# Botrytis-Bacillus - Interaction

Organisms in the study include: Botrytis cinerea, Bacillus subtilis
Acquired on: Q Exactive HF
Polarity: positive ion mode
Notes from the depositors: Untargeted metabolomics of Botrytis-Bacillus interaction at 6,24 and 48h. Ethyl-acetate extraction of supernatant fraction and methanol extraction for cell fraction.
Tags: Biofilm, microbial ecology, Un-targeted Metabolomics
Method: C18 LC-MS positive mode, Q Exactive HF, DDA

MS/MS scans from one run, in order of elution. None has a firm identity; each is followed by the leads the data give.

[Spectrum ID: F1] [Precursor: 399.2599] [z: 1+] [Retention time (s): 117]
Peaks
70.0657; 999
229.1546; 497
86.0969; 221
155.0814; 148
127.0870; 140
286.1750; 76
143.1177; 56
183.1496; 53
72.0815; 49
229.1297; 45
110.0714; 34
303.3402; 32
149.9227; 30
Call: [M+H]+ of C19H34N4O5; a weak lead is CCC(C)C(NC(=O)C1CCCN1C(=O)C(NC(=O)C(C)N)C(C)C)C(=O)O or something close to it.
Candidates for C19H34N4O5 [M+H]+, with the chance of each: CCC(C)C(NC(=O)C1CCCN1C(=O)C(NC(=O)C(C)N)C(C)C)C(=O)O (19%); CC(C)CC(NC(=O)C1CCCN1C(=O)C(NC(=O)C(C)N)C(C)C)C(=O)O (in silico) (3%); something else (78%)
Peak assignments: 70.0657 = C4H8N+; 72.0815 = C4H10N+; 86.0969 = C5H12N+; 127.0870 = C6H11N2O+; 143.1177 = C7H15N2O+; 155.0814 = C7H11N2O2+; 183.1496 = C10H19N2O+; 229.1297 = C9H17N4O3+; 229.1546 = C11H21N2O3+

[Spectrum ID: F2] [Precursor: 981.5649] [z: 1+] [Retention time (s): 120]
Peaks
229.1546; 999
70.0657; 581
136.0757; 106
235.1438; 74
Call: Tentative composition C50H77N8O12+.
Candidates for C25H38N4O6 [2M+H]+, with the chance of each: tyrosyl-l-valyl-l-prolyl-l-leucine, CC(C)CC(NC(=O)C1CCCN1C(=O)C(NC(=O)C(N)Cc1ccc(O)cc1)C(C)C)C(=O)O (21%); CCC(C)C(NC(=O)C1CCCN1C(=O)C(NC(=O)C(N)Cc1ccc(O)cc1)C(C)C)C(=O)O (in silico) (4%); something else (75%)
Peak assignments: 70.0657 = C4H8N+; 136.0757 = C8H10NO+; 229.1546 = C11H21N2O3+; 235.1438 = C13H19N2O2+

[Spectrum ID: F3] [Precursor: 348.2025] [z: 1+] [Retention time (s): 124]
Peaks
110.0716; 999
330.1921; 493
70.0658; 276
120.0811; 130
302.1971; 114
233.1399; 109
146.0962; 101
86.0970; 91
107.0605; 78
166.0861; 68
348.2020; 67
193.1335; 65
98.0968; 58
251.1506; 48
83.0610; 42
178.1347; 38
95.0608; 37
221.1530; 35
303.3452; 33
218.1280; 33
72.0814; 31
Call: Mass differences fit H2O to 330.1921, CH2O2 to 302.1971. Small ions: 120.0811 C8H10N+, 110.0716 C5H8N3+, 107.0605 C6H7N2+, 98.0968 C6H12N+, 86.0970 C5H12N+. Commonly read as 110.0716 (histidine immonium), though other structures fit.

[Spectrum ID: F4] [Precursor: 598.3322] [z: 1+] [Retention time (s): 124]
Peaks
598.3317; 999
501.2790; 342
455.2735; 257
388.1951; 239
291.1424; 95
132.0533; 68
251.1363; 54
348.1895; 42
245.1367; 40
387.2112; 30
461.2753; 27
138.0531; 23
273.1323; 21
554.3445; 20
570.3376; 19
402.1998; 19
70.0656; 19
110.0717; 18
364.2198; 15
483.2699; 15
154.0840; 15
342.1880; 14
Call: Likely formula C28H45N7O6 ([M+Na]+, ion C28H45N7NaO6+). Class: Polypeptides.
Candidates for C28H45N7O6 [M+Na]+, with the chance of each: CC(C)CC(NC(=O)C1CCCN1C(=O)C(CC(C)C)NC(=O)C(N)Cc1cnc[nH]1)C(=O)N1CCCC1C(=O)O (30%); CCC(C)C(NC(=O)C1CCCN1C(=O)C(NC(=O)C(N)Cc1cnc[nH]1)C(C)CC)C(=O)N1CCCC1C(=O)O (in silico) (4%); something else (66%)
Peak assignments: 70.0656 = C4H8N+; 110.0717 = C5H8N3+; 132.0533 = C5H7N3Na+; 291.1424 = C9H19N6O5+; 364.2198 = C14H30N5O6+; 388.1951 = C14H26N7O6+; 402.1998 = C19H29N3NaO5+; 483.2699 = C23H36N6NaO4+; 554.3445 = C27H45N7NaO4+; 570.3376 = C27H45N7NaO5+; 598.3317 = C28H45N7NaO6+ precursor

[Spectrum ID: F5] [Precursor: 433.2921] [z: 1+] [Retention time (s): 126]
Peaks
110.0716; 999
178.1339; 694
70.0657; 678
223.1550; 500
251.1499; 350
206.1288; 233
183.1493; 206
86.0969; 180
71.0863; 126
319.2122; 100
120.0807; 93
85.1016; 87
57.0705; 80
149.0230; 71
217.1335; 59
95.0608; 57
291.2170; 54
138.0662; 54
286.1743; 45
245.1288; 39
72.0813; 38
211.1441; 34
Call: Small ions: 138.0662 C6H8N3O+, 120.0807 C8H10N+, 110.0716 C5H8N3+, 95.0608 C5H7N2+, 86.0969 C5H12N+, 85.1016 C6H13+, 70.0657 C4H8N+. Commonly read as 110.0716 (histidine immonium), 86.0969 (leucine or isoleucine immonium), 70.0657 (proline immonium), though other structures fit.

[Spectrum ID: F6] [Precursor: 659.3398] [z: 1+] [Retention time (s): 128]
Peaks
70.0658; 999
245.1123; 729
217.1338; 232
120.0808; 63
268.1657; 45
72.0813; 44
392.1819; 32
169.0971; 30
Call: [M+H]+ of C32H46N6O9; probably CC(NC(=O)C(N)C(C)C)C(=O)N1CCCC1C(=O)NC(Cc1ccccc1)C(=O)N1CCCC1C(=O)NC(CCC(=O)O)C(=O)O or a near isomer. Class: Carboxylic acids and derivatives.
Candidates for C32H46N6O9 [M+H]+, with the chance of each: CC(NC(=O)C(N)C(C)C)C(=O)N1CCCC1C(=O)NC(Cc1ccccc1)C(=O)N1CCCC1C(=O)NC(CCC(=O)O)C(=O)O (74%); something else (26%)
Peak assignments: 70.0658 = C4H8N+; 72.0813 = C4H10N+; 120.0808 = C8H10N+; 217.1338 = C13H17N2O+; 245.1123 = C8H15N5O4+•; 268.1657 = C13H22N3O3+

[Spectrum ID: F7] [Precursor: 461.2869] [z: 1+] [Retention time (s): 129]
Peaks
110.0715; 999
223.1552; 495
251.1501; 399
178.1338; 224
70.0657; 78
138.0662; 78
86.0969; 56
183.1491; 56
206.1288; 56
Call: Small ions: 138.0662 C6H8N3O+, 110.0715 C5H8N3+, 86.0969 C5H12N+, 70.0657 C4H8N+. Commonly read as 110.0715 (histidine immonium), though other structures fit. Formula candidates: C23H37N6O4+ (score 0.23, explains 98%).

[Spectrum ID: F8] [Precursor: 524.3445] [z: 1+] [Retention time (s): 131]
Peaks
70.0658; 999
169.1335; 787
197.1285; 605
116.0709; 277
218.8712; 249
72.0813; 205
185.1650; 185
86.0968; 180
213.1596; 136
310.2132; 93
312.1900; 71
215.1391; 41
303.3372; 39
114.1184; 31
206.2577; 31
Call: [M+H]+ of C26H45N5O6; a weak lead is CC(C)CC(NC(=O)C(N)C(C)C)C(=O)N1CCCC1C(=O)NC(C(=O)N1CCCC1C(=O)O)C(C)C or something close to it. Class: Polypeptides.
Candidates for C26H45N5O6 [M+H]+, with the chance of each: CC(C)CC(NC(=O)C(N)C(C)C)C(=O)N1CCCC1C(=O)NC(C(=O)N1CCCC1C(=O)O)C(C)C (60%); CCC(C)C(NC(=O)C(N)C(C)C)C(=O)N1CCCC1C(=O)NC(C(=O)N1CCCC1C(=O)O)C(C)C (in silico) (3%); something else (37%)
Peak assignments: 70.0658 = C4H8N+; 72.0813 = C4H10N+; 86.0968 = C5H12N+; 116.0709 = C5H10NO2+; 169.1335 = C9H17N2O+; 185.1650 = C10H21N2O+; 197.1285 = C10H17N2O2+; 213.1596 = C11H21N2O2+; 215.1391 = C10H19N2O3+; 310.2132 = C16H28N3O3+

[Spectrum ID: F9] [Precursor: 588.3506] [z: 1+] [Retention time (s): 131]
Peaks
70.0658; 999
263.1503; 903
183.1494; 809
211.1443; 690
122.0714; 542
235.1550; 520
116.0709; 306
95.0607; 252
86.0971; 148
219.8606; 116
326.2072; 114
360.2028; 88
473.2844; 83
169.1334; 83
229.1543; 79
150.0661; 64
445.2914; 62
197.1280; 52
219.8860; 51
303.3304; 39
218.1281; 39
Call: Likely formula C29H45N7O6 ([M+H]+, ion C29H46N7O6+).
Peak assignments: 70.0658 = C4H8N+; 86.0971 = C5H12N+; 95.0607 = C5H7N2+; 116.0709 = C5H10NO2+; 122.0714 = C6H8N3+; 150.0661 = C7H8N3O+; 169.1334 = C9H17N2O+; 183.1494 = C10H19N2O+; 197.1280 = C10H17N2O2+; 211.1443 = C11H19N2O2+; 229.1543 = C11H21N2O3+; 326.2072 = C16H28N3O4+; 360.2028 = C18H26N5O3+

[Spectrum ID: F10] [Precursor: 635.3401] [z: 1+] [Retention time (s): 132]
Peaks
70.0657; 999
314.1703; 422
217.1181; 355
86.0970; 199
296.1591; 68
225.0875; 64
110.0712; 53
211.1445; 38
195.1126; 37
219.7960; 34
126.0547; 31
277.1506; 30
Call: Tentative composition C30H47N6O9+.
Peak assignments: 70.0657 = C4H8N+; 86.0970 = C5H12N+; 110.0712 = C5H8N3+; 217.1181 = C9H17N2O4+; 225.0875 = C10H13N2O4+; 314.1703 = C12H22N6O4+•

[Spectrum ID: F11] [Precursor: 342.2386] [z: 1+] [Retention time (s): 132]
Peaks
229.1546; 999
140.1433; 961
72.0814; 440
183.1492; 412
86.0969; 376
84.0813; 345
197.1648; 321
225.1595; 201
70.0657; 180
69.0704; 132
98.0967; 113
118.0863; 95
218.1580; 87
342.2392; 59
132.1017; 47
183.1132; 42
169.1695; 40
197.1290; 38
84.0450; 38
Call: Likely formula C17H31N3O4 ([M+H]+, ion C17H32N3O4+). Class: Carboxylic acids and derivatives.
Peak assignments: 69.0704 = C5H9+; 70.0657 = C4H8N+; 72.0814 = C4H10N+; 84.0813 = C5H10N+; 86.0969 = C5H12N+; 98.0967 = C6H12N+; 118.0863 = C5H12NO2+; 132.1017 = C6H14NO2+; 140.1433 = C9H18N+; 169.1695 = C10H21N2+; 183.1132 = C9H15N2O2+; 183.1492 = C10H19N2O+; 197.1648 = C11H21N2O+; 225.1595 = C12H21N2O2+; 229.1546 = C11H21N2O3+; 342.2392 = C17H32N3O4+ precursor

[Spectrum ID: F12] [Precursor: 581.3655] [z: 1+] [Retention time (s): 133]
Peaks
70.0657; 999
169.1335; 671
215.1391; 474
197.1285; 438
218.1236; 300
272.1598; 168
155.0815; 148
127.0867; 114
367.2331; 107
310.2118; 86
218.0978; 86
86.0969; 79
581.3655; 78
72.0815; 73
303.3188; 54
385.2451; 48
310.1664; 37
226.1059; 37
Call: [M+H]+ of C28H48N6O7; a weak lead is CC(C)CC(NC(=O)C(NC(=O)C1CCCN1)C(C)C)C(=O)NCC(=O)N1CCCC1C(=O)NC(C(=O)O)C(C)C or something close to it. Class: Polypeptides.
Candidates for C28H48N6O7 [M+H]+, with the chance of each: CC(C)CC(NC(=O)C(NC(=O)C1CCCN1)C(C)C)C(=O)NCC(=O)N1CCCC1C(=O)NC(C(=O)O)C(C)C (42%); something else (58%)
Peak assignments: 70.0657 = C4H8N+; 72.0815 = C4H10N+; 86.0969 = C5H12N+; 127.0867 = C6H11N2O+; 155.0815 = C7H11N2O2+; 169.1335 = C9H17N2O+; 197.1285 = C10H17N2O2+; 215.1391 = C10H19N2O3+; 218.0978 = C16H12N+; 272.1598 = C10H20N6O3+•; 385.2451 = C18H33N4O5+; 581.3655 = C28H49N6O7+ precursor

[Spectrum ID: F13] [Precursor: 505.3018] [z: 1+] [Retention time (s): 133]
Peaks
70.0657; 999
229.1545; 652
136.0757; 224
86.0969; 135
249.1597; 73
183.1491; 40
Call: [M+H]+ of C26H40N4O6; a weak lead is CCC(C)C(NC(=O)C1CCCN1C(=O)C(NC(=O)C(N)Cc1ccc(O)cc1)C(C)CC)C(=O)O or something close to it.
Peak assignments: 70.0657 = C4H8N+; 86.0969 = C5H12N+; 136.0757 = C8H10NO+; 183.1491 = C10H19N2O+; 229.1545 = C11H21N2O3+; 249.1597 = C14H21N2O2+

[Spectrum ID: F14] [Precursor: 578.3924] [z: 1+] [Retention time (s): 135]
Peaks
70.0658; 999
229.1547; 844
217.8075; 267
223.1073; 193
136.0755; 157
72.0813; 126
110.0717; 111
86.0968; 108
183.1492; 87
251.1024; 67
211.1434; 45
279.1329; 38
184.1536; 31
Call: Small ions: 136.0755 C8H10NO+, 110.0717 C5H8N3+, 86.0968 C5H12N+, 72.0813 C4H10N+. Commonly read as 136.0755 (tyrosine immonium), though other structures fit.

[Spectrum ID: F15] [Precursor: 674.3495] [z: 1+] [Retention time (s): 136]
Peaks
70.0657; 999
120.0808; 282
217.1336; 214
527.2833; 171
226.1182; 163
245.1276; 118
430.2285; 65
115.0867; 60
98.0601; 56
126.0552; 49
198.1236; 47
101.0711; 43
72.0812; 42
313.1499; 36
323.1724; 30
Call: [M+H]+ of C32H47N7O9; a weak lead is CC(C)C(NC(=O)C(CO)NC(=O)C(CCC(N)=O)NC(=O)C1CCCN1C(=O)C1CCCN1C(=O)C(N)Cc1ccccc1)C(=O)O or something close to it. Class: Polypeptides.
Candidates for C32H47N7O9 [M+H]+, with the chance of each: CC(C)C(NC(=O)C(CO)NC(=O)C(CCC(N)=O)NC(=O)C1CCCN1C(=O)C1CCCN1C(=O)C(N)Cc1ccccc1)C(=O)O (69%); something else (31%)
Peak assignments: 70.0657 = C4H8N+; 72.0812 = C4H10N+; 98.0601 = C5H8NO+; 101.0711 = C4H9N2O+; 115.0867 = C5H11N2O+; 120.0808 = C8H10N+; 126.0552 = C6H8NO2+; 198.1236 = C9H16N3O2+; 217.1336 = C13H17N2O+; 226.1182 = C10H16N3O3+; 245.1276 = C12H15N5O+•; 527.2833 = C23H39N6O8+
